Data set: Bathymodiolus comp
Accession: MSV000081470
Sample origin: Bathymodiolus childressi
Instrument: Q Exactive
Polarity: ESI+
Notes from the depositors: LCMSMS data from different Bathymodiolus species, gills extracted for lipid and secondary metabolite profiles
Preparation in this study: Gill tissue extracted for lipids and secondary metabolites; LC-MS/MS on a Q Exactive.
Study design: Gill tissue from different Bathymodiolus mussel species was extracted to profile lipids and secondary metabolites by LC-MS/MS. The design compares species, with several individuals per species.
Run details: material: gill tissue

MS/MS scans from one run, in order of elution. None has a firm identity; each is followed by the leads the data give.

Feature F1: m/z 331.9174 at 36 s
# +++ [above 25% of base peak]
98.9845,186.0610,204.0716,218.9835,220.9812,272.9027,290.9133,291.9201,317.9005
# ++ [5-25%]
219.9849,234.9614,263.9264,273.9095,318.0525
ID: Likely inorganic or metal-containing ion. Estimated probability 0.80.

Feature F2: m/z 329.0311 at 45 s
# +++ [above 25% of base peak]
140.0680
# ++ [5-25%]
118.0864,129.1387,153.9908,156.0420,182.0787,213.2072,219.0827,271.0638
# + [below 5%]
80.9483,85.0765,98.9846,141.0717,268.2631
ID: By mass alone: 118.0864 C5H12NO2+.

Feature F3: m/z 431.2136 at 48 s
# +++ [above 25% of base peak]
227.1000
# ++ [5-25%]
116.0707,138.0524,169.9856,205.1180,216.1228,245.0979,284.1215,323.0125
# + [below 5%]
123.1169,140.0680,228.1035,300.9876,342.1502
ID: By mass alone: 116.0707 C5H10NO2+. Formula candidates: C18H31N4O8+, score 0.08.

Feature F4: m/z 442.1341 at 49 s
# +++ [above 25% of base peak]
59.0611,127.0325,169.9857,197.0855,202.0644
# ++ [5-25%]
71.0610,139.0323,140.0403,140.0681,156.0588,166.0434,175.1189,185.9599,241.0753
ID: Best ion formula, uncertain: C16H24N7O4S2+. Another ion of the same compound would help confirm this. Estimated probability 0.51.

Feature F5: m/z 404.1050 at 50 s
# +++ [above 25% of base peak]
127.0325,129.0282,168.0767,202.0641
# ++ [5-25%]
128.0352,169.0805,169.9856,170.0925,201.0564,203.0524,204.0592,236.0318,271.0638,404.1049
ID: By mass alone: 170.0925 C7H12N3O2+, 168.0767 C7H10N3O2+.

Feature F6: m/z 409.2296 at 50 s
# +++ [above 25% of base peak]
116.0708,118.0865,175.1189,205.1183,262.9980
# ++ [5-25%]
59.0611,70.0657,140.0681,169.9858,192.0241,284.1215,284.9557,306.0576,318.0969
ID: The ion at 205.1183 would be the monomer if this is a proton-bound dimer. By mass alone: 118.0865 C5H12NO2+, 116.0708 C5H10NO2+, 70.0657 C4H8N+, 59.0611 C2H7N2+. Possible markers: 70.0657 (proline immonium).

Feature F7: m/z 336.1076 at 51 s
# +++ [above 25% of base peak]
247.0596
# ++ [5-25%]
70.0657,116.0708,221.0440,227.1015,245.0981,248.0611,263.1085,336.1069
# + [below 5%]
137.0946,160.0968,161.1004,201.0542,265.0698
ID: By mass alone: 116.0708 C5H10NO2+, 70.0657 C4H8N+.

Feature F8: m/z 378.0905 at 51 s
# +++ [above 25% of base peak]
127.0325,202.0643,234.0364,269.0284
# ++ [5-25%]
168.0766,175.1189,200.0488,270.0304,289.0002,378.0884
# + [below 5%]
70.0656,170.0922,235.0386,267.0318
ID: Assigned ions: 234.0364 C7H12N3O2S2+, 202.0643 C7H12N3O2S+, 200.0488 C7H10N3O2S+, 175.1189 C6H15N4O2+, 168.0766 C7H10N3O2+, 127.0325 C5H7N2S+. Likely formula C12H19N5O5S2 ([M+H]+, ion C12H20N5O5S2+). Estimated probability 0.77.
Possible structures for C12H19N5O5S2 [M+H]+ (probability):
- Cn1cnc(SSCC(N)C(=O)NCC(=O)O)c1CC(N)C(=O)O (in silico), p=16%
- not listed, p=84%
